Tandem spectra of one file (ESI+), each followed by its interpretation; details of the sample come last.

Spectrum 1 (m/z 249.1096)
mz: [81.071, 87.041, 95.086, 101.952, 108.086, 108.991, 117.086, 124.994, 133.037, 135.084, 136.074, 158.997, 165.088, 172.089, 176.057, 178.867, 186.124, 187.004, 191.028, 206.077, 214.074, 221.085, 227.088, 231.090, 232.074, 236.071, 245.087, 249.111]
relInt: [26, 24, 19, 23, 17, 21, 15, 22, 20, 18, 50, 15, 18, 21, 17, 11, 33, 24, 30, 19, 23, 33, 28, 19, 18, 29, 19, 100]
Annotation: Ion formula probably C12H18NaO4+. This ion alone may not settle the call. Some main peaks are unassigned, so the spectrum may be mixed. Elutes at 321 s.

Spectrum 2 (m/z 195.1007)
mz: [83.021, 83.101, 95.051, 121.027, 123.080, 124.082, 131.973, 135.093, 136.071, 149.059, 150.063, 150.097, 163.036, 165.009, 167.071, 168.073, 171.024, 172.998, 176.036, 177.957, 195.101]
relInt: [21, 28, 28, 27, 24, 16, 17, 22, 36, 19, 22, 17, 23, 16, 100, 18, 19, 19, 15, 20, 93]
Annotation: Composition C11H15O3+; not identified further. This scan alone may not settle the call. Some main peaks are unassigned, so the spectrum may be mixed. Elutes at 321 s.

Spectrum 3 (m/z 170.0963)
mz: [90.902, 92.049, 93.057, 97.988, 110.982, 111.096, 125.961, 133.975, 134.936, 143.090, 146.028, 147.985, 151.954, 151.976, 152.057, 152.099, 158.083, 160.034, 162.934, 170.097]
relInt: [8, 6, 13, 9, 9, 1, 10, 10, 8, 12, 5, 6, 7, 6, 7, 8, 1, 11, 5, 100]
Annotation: Ion formula probably C12H12N+. This scan alone may not settle the call. Elutes at 337 s.

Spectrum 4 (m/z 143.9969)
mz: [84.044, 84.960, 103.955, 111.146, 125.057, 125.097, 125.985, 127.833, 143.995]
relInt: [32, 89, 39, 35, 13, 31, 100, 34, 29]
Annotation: Likely inorganic or metal-containing ion. This scan alone may not settle the call. Elutes at 339 s.

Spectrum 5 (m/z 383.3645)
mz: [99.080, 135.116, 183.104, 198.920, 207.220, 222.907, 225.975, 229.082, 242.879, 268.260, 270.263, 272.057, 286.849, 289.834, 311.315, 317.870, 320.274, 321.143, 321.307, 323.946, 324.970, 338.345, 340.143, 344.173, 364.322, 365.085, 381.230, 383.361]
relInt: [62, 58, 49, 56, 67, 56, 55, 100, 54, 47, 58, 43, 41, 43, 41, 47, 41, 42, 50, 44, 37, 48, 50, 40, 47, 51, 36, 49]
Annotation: Losses from the precursor: CH3NO to 338.345. No formula scored well. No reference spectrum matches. Elutes at 341 s.

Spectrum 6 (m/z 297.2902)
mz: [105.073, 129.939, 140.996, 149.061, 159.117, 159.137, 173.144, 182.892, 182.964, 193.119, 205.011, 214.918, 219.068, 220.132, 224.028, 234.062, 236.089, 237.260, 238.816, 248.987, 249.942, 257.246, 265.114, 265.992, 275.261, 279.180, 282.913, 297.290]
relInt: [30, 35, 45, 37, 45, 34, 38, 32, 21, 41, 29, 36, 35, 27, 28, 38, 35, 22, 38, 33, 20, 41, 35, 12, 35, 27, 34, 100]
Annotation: Ion formula probably C18H37N2O+. This scan alone may not settle the call. Some main peaks are unassigned, so the spectrum may be mixed. Elutes at 342 s.

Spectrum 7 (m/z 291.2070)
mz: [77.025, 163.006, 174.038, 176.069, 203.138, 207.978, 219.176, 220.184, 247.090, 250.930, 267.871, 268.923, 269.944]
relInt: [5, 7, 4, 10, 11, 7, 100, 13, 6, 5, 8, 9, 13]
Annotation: Candidate ion formulas, none certain: C17H27N2O2+ (score 0.20, explains 35%). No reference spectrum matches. Elutes at 349 s.

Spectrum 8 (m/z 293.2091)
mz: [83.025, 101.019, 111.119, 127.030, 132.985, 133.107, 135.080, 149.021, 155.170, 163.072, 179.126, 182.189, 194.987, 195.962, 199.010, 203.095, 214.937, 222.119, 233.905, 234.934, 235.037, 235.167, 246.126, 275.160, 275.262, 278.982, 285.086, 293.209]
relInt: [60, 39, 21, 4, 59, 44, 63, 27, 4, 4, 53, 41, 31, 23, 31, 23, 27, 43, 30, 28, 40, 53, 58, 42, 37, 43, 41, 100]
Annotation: Ion formula probably C16H30NaO3+. This ion alone may not settle the call. Some main peaks are unassigned, so the spectrum may be mixed. Elutes at 367 s.

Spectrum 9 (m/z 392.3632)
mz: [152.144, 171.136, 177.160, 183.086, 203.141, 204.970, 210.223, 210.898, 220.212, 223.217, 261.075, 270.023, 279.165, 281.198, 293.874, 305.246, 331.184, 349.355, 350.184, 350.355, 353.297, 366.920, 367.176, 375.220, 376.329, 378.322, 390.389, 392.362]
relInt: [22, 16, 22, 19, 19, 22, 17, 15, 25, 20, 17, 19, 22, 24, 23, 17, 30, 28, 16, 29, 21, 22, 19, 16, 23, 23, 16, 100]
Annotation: Losses from the precursor: C2H2O to 350.355. No formula scored well. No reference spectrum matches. Elutes at 371 s.

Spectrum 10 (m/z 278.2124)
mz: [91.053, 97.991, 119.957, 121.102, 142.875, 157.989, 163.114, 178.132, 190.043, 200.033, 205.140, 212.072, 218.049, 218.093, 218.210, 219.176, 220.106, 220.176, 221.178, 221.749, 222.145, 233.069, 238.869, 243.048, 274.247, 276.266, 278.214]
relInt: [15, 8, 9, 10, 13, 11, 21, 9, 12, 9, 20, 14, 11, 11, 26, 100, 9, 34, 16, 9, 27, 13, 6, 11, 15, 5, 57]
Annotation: Composition C17H28NO2+; not identified further. Some main peaks are unassigned, so the spectrum may be mixed. Elutes at 372 s.

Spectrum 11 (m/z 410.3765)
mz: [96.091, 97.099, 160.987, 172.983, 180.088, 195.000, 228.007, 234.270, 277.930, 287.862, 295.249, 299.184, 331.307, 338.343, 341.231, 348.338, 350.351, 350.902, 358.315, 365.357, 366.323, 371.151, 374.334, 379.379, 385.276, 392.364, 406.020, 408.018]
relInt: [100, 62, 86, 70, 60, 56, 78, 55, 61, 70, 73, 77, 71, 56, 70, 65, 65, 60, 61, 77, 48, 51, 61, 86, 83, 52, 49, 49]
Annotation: Losses from the precursor: H2O to 392.364, CH3NO to 365.357. No formula scored well. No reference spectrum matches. Elutes at 373 s.

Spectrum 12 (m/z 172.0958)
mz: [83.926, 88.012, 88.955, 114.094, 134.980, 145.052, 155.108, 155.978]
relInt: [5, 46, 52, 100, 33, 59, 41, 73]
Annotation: Composition C8H14NO3+; not identified further. This scan alone may not settle the call. Some main peaks are unassigned, so the spectrum may be mixed. Elutes at 374 s.

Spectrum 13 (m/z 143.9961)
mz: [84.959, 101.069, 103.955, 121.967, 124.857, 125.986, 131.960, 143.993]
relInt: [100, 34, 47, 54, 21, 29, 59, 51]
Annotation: Likely inorganic or metal-containing ion. Elutes at 384 s.

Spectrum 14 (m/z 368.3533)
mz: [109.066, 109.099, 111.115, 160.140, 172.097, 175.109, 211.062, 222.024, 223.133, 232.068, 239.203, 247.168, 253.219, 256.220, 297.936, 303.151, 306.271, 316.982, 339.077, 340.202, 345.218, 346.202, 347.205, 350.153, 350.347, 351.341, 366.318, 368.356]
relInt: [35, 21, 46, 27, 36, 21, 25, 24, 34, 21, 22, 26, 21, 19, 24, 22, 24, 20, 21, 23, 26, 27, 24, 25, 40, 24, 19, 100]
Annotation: Ion formula probably C23H46NO2+. Some main peaks are unassigned, so the spectrum may be mixed. Elutes at 385 s.

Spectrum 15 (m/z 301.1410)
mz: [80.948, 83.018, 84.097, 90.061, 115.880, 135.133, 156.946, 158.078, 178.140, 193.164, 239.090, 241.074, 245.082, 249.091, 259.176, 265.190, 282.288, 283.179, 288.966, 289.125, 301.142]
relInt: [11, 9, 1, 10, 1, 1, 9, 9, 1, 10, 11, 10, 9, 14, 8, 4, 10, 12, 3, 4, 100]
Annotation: Ion formula probably C16H22NaO4+. This ion alone may not settle the call. Elutes at 386 s.

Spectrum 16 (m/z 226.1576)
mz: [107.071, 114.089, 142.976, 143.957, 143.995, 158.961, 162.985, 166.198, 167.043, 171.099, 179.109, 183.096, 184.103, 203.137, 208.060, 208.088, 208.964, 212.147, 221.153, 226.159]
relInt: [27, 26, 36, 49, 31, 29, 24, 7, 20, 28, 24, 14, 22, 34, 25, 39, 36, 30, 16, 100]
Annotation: Ion formula probably C16H20N+. This scan alone may not settle the call. Some main peaks are unassigned, so the spectrum may be mixed. Elutes at 412 s.

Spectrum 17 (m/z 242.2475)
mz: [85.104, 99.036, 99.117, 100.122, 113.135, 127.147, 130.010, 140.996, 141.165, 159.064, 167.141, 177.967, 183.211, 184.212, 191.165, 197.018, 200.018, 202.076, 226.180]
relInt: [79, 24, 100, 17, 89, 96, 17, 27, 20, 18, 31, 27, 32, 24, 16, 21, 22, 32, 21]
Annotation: Ion formula probably C15H32NO+. Some main peaks are unassigned, so the spectrum may be mixed. Elutes at 421 s.

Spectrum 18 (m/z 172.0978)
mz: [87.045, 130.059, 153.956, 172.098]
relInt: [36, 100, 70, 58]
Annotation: Ion formula probably C8H14NO3+. This scan alone may not settle the call. Elutes at 422 s.

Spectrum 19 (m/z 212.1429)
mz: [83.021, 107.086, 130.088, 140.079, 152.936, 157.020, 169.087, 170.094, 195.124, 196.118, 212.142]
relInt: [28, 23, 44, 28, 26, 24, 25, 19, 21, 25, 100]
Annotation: Ion formula probably C15H18N+. This scan alone may not settle the call. Some main peaks are unassigned, so the spectrum may be mixed. Elutes at 423 s.

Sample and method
Organism: Pan troglodytes
Mass spectrometer: maXis
Study design: Skin swabs from Hadza people and from chimpanzees, plus environmental items such as repellents, were profiled by untargeted LC-MS/MS. The design compares skin of different body sites and species against control blanks.
Preparation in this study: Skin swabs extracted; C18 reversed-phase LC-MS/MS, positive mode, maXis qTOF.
Sample: material: skin swab; method: C18 reversed-phase, positive mode, maXis
Title: Skin of the Hadza - C18-LC-MS/MS Positive Polarity
Tags: food, honey, plants, environment
Repository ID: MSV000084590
